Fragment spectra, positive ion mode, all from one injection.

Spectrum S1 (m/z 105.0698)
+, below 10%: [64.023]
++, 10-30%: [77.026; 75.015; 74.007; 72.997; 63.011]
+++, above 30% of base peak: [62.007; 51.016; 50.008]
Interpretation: The ion is C8H9+. Much of the strong signal is not assigned to this ion. Observed at 118 s.

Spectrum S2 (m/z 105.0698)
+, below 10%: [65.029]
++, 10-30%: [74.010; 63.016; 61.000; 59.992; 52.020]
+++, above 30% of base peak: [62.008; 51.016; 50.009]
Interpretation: The ion is C8H9+. Much of the strong signal is not assigned to this ion. Observed at 119 s.

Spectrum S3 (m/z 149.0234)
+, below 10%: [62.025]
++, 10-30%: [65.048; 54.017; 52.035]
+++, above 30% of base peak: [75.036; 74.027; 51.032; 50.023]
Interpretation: Best ion formula, uncertain: C8H5O3+. Much of the strong signal is not assigned to this ion. Observed at 120 s.

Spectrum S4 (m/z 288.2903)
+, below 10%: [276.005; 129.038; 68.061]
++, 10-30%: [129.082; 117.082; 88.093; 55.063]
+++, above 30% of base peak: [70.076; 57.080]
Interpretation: Best ion formula, uncertain: C17H38NO2+. This scan alone may not settle the call. Much of the strong signal is not assigned to this ion. Observed at 120 s.

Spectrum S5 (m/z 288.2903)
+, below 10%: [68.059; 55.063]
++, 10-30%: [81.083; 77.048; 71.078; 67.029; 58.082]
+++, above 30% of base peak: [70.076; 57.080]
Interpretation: Best ion formula, uncertain: C17H38NO2+. This scan alone may not settle the call. Much of the strong signal is not assigned to this ion. Observed at 121 s.

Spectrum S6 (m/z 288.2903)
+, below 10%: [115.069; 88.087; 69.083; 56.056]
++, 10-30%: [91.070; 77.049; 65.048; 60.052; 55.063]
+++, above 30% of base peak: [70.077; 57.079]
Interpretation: Best ion formula, uncertain: C17H38NO2+. This scan alone may not settle the call. Much of the strong signal is not assigned to this ion. Observed at 121 s.

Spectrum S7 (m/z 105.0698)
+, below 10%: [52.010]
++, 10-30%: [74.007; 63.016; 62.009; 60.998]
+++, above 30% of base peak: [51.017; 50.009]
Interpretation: The ion is C8H9+. Much of the strong signal is not assigned to this ion. Observed at 121 s.

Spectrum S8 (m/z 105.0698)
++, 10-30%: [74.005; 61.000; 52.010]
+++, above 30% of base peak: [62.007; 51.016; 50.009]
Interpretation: The ion is C8H9+. Much of the strong signal is not assigned to this ion. Observed at 122 s.

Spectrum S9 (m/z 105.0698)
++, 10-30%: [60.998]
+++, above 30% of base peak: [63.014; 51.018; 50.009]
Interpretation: The ion is C8H9+. Much of the strong signal is not assigned to this ion. Observed at 122 s.

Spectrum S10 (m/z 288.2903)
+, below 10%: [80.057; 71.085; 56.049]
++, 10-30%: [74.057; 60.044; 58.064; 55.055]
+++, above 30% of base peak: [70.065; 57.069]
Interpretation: Best ion formula, uncertain: C17H38NO2+. Observed at 123 s.
Peak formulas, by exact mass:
- 55.055: C4H7+
- 57.069: C4H9+
- 71.085: C5H11+

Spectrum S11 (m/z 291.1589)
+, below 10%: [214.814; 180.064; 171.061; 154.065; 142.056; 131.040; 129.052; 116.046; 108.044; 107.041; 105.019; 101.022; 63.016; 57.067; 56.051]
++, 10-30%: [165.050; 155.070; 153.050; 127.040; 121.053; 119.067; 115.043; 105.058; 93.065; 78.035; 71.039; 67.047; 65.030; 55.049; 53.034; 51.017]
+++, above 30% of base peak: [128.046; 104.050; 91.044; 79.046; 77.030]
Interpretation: Best ion formula, uncertain: C17H23O4+. This scan alone may not settle the call. Much of the strong signal is not assigned to this ion. Observed at 125 s.

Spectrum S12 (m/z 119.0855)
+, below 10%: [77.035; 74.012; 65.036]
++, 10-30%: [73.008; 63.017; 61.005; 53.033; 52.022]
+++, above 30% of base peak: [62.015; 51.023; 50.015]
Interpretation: The ion is C9H11+. This scan alone may not settle the call. Observed at 126 s.
Peak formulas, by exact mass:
- 51.023: C4H3+ (C5H8 lost)

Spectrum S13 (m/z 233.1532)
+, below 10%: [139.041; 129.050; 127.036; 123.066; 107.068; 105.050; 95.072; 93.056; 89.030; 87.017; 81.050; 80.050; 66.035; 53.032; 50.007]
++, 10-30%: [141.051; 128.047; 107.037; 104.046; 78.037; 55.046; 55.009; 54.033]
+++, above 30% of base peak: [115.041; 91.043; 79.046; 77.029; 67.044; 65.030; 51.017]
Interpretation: The ion is C15H21O2+. This scan alone may not settle the call. Much of the strong signal is not assigned to this ion. Observed at 130 s.

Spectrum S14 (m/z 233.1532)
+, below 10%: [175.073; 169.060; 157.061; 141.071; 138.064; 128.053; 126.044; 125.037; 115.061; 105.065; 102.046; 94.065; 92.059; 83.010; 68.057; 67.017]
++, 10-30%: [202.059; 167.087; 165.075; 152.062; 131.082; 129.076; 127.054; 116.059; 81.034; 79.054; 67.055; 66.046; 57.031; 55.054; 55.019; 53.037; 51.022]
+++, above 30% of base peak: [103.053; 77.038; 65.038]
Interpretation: C15H21O2+; most likely C15H20O2 as [M+H]+. No structure assigned. Observed at 131 s.
Peak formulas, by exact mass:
- 51.022: C4H3+
- 53.037: C4H5+
- 55.019: C3H3O+
- 55.054: C4H7+
- 65.038: C5H5+
- 67.017: C4H3O+
- 67.055: C5H7+
- 77.038: C6H5+
- 79.054: C6H7+
- 81.034: C5H5O+
- 103.053: C8H7+
- 127.054: C10H7+
- 175.073: C11H11O2+ (C4H10 lost)

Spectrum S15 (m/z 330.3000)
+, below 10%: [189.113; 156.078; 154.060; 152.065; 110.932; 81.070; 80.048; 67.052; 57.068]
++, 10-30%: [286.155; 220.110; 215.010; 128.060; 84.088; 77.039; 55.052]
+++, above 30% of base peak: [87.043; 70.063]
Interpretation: The ion is C19H40NO3+. This scan alone may not settle the call. Observed at 132 s.
Peak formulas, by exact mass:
- 57.068: C4H9+
- 70.063: C4H8N+
- 77.039: C6H5+
- 80.048: C5H6N+
- 81.070: C6H9+
- 87.043: C4H7O2+

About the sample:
Source: Antarctic bacteria
Mass spectrometer: Agilent QTOF
Study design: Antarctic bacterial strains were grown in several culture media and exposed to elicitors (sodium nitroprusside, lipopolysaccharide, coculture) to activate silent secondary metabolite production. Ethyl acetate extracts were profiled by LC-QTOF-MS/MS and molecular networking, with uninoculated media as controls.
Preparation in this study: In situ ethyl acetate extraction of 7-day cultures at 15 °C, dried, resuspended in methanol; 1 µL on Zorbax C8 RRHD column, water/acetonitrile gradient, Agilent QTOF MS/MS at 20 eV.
This injection: medium: ES; treatment: lipopolysaccharide (LPS)
Data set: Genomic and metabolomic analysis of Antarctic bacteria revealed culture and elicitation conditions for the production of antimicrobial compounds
